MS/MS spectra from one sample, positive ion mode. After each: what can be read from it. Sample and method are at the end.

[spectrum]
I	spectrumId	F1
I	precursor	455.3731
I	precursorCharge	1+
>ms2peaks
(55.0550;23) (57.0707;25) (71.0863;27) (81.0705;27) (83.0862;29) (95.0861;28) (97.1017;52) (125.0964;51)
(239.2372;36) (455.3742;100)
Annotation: Tentative composition C27H51O5+. RT = 776 s.
Annotated peaks: m/z 455.3742 C27H51O5+ (precursor); m/z 239.2372 C16H31O+; m/z 125.0964 C8H13O+; m/z 97.1017 C7H13+; m/z 95.0861 C7H11+; m/z 83.0862 C6H11+; m/z 81.0705 C6H9+; m/z 71.0863 C5H11+; m/z 57.0707 C4H9+; m/z 55.0550 C4H7+

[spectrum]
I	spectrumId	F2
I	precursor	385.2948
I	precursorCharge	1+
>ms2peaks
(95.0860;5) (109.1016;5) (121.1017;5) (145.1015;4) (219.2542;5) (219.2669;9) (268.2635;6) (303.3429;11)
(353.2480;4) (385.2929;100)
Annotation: Small ions: 145.1015 C11H13+, 121.1017 C9H13+, 109.1016 C8H13+, 95.0860 C7H11+. No formula scored well. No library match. RT = 796 s

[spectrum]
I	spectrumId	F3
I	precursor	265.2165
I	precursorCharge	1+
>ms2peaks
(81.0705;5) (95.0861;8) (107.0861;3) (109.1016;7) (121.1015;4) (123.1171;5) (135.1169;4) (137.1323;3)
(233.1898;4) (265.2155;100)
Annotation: A weak lead: FA 16:3 methyl ester, C17H28O2, [M+H]+. RT = 798 s.
Annotated peaks: m/z 265.2155 C17H29O2+ (precursor); m/z 233.1898 C16H25O+ loss of CH4O; m/z 137.1323 C10H17+; m/z 135.1169 C10H15+; m/z 123.1171 C9H15+; m/z 121.1015 C9H13+; m/z 109.1016 C8H13+; m/z 107.0861 C8H11+; m/z 95.0861 C7H11+; m/z 81.0705 C6H9+

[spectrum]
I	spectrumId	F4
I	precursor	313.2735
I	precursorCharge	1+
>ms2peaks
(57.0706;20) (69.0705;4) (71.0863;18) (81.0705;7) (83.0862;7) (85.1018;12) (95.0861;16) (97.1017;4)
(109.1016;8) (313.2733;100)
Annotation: Likely the lipid MG 16:0 (C19H38O4, [M+H-H2O]+). RT = 809 s.
Annotated peaks: m/z 313.2733 C19H37O3+ (precursor); m/z 109.1016 C8H13+; m/z 97.1017 C7H13+; m/z 95.0861 C7H11+; m/z 85.1018 C6H13+; m/z 83.0862 C6H11+; m/z 81.0705 C6H9+; m/z 71.0863 C5H11+; m/z 69.0705 C5H9+; m/z 57.0706 C4H9+

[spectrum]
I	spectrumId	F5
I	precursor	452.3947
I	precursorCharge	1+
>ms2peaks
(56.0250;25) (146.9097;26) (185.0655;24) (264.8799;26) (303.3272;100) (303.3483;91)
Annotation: Tentative composition C24H54NO6+. Another ion of the same compound would help confirm this. RT = 819 s

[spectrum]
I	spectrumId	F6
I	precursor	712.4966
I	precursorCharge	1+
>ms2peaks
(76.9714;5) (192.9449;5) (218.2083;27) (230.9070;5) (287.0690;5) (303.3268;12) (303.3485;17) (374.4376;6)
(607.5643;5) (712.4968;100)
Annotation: Composition C37H71NNaO10+; not identified further. Another ion of the same compound would help confirm this. RT = 910 s

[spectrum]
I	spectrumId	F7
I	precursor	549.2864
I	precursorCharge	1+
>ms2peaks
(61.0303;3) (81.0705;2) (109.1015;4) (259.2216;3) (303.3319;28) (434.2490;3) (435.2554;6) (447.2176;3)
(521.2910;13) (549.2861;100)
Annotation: Small ions: 109.1015 C8H13+, 81.0705 C6H9+. No formula scored well. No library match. RT = 912 s

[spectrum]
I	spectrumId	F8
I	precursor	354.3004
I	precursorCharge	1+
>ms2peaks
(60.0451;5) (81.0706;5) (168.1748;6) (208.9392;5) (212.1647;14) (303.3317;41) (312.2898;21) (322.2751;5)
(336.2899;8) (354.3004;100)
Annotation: Composition C21H40NO3+; not identified further. RT = 919 s.
Annotated peaks: m/z 354.3004 C21H40NO3+ (precursor); m/z 336.2899 C21H38NO2+ loss of H2O; m/z 322.2751 C20H36NO2+ loss of CH4O; m/z 312.2898 C19H38NO2+ loss of C2H2O; m/z 212.1647 C12H22NO2+; m/z 168.1748 C11H22N+; m/z 81.0706 C6H9+; m/z 60.0451 C2H6NO+

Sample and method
Listed for the study as a whole: Synechococcus, environmental samples
Instrument: Orbitrap QExactive HF
Preparation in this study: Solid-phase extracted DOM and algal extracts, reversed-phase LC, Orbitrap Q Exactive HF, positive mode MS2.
Material: mixture of algal extract and marine DOM
Project: DOM Interlab-LCMS 2021 - lab15
Keywords: DOM, Interlab Study
